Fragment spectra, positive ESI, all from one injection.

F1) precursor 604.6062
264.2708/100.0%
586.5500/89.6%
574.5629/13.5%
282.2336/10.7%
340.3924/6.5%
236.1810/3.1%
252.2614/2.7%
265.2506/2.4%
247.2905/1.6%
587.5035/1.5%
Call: Tentative composition C40H78NO2+. RT = 23.7 min

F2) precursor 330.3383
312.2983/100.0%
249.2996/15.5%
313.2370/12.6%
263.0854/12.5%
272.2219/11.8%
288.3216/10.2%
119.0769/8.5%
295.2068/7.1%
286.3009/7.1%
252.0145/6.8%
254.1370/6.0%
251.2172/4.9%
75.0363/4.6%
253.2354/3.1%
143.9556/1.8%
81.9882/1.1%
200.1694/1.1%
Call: Tentative composition C20H44NO2+. Much of the strong signal is not assigned to this ion. RT = 23.8 min

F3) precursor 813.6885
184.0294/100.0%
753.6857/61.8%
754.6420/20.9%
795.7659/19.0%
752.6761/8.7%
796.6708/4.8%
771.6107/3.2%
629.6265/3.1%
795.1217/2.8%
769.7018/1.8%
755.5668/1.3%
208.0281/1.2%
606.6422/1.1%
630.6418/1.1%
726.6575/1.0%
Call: Tentative composition C47H94N2O6P+. This scan alone may not settle the call. RT = 23.8 min

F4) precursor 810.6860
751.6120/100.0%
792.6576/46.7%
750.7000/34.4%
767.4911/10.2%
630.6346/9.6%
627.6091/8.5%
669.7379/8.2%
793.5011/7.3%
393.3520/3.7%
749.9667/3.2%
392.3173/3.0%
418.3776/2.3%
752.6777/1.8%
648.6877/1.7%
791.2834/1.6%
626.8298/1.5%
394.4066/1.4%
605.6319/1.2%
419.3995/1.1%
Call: Likely the lipid HexCer 42:2;O2 (C48H91NO8, [M+H]+). This scan alone may not settle the call. RT = 23.8 min

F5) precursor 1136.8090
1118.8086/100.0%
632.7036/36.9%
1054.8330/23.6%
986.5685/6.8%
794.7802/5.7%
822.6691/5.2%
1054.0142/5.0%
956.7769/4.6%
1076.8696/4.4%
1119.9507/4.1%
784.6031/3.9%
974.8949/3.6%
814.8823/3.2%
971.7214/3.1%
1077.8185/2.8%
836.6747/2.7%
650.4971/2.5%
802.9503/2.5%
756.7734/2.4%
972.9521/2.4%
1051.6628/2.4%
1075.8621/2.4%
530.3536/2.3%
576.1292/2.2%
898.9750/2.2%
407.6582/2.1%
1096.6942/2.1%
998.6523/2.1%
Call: Tentative composition C60H114NO18+. RT = 23.9 min

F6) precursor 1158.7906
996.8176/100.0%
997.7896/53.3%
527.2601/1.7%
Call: Tentative composition C60H113NNaO18+. Another ion of the same compound would help confirm this. RT = 23.9 min

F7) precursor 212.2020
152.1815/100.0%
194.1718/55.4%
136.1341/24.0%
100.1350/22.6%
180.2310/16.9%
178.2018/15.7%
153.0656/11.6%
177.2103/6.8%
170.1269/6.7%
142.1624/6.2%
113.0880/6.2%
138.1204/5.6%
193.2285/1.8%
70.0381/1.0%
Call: Tentative composition C13H26NO+. Much of the strong signal is not assigned to this ion. RT = 23.9 min

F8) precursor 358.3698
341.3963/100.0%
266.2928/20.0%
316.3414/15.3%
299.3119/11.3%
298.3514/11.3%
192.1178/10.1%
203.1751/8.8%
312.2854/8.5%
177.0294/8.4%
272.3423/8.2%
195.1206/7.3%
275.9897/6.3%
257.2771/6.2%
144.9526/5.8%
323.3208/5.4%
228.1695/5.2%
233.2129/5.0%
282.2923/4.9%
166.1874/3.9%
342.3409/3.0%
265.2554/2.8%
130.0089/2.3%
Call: Tentative composition C22H48NO2+. RT = 23.9 min

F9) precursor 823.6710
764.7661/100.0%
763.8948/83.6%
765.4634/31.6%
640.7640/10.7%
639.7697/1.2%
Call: The ion is C46H93N2NaO6P+. This scan alone may not settle the call. Much of the strong signal is not assigned to this ion. RT = 24.0 min

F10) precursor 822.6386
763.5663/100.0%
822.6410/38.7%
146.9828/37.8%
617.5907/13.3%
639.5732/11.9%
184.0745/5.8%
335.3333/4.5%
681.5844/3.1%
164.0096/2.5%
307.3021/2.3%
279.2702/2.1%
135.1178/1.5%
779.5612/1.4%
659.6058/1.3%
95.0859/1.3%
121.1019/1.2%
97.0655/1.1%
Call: Fragments: 763.5663 C43H81NaO7P+, 146.9828 C2H5NaO4P+. Likely formula C46H90NO7P ([M+Na]+, ion C46H90NNaO7P+). Class: Glycerophospholipids. RT = 24.0 min

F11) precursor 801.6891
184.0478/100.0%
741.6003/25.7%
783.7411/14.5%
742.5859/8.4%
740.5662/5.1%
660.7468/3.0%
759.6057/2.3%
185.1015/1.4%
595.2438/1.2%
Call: Tentative composition C46H94N2O6P+. This scan alone may not settle the call. RT = 24.1 min

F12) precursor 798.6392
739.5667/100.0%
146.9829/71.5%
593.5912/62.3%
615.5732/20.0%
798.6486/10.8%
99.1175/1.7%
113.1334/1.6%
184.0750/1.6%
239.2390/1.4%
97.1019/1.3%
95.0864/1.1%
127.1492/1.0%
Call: Main product ions: 739.5667 C41H81NaO7P+, 593.5912 C39H77O3+, 146.9829 C2H5NaO4P+. Likely the lipid PC O-36:0 (C44H90NO7P, [M+Na]+). RT = 24.1 min

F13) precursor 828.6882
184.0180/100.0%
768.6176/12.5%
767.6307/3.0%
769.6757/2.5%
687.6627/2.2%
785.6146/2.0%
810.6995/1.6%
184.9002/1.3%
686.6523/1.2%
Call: Tentative composition C48H95NO7P+. This scan alone may not settle the call. Much of the strong signal is not assigned to this ion. RT = 24.1 min

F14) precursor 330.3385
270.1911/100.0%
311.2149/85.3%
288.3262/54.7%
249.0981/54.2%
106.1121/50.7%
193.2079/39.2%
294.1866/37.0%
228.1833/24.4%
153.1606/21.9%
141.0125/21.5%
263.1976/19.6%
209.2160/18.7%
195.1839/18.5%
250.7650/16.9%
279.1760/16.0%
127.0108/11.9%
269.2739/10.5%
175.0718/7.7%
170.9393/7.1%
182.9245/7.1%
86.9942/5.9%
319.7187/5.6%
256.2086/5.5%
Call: Tentative composition C20H44NO2+. Much of the strong signal is not assigned to this ion. RT = 24.1 min

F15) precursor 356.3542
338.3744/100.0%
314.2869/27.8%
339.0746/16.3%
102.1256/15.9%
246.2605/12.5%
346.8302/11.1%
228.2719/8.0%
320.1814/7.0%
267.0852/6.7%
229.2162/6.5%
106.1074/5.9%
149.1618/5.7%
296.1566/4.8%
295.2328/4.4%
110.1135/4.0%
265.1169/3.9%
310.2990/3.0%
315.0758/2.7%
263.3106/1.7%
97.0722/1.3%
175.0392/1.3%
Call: The ion is C22H46NO2+. Much of the strong signal is not assigned to this ion. RT = 24.1 min

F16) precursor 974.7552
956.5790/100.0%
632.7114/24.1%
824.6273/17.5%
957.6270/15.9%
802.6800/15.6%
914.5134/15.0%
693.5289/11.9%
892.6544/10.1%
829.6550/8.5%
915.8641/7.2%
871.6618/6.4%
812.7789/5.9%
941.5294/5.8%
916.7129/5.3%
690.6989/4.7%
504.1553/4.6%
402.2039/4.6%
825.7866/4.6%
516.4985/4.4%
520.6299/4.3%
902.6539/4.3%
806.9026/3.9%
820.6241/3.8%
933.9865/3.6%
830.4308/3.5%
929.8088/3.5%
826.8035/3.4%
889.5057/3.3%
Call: Tentative composition C54H104NO13+. This scan alone may not settle the call. RT = 24.2 min

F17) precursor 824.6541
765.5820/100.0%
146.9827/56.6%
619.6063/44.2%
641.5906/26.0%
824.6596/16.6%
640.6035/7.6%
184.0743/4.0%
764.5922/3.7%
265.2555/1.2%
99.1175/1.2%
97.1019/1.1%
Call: Fragments: 765.5820 C43H83NaO7P+, 146.9827 C2H5NaO4P+. Tentative composition C46H92NNaO7P+. Class: Glycerophospholipids. RT = 24.2 min

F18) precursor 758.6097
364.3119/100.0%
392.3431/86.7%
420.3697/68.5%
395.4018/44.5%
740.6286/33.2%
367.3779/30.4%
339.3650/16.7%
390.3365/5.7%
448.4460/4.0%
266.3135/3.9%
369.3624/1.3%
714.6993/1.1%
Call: A weak lead: PE 38:0, C43H86NO8P, [M+H-H2O]+. RT = 24.2 min

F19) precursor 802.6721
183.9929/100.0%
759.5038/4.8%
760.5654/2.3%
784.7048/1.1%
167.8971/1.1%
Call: Tentative composition C46H93NO7P+. Class: Glycerophospholipids. This scan alone may not settle the call. RT = 24.2 min

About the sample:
Organism: Homo sapiens
Mass spectrometer: LTQ Orbitrap Velos
Preparation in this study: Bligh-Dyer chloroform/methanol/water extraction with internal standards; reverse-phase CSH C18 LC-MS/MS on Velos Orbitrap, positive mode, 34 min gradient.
Sample: treatment: viral protein NSP12 plasmid; strain: HEK293T; material: cells; time: 48 h
Study: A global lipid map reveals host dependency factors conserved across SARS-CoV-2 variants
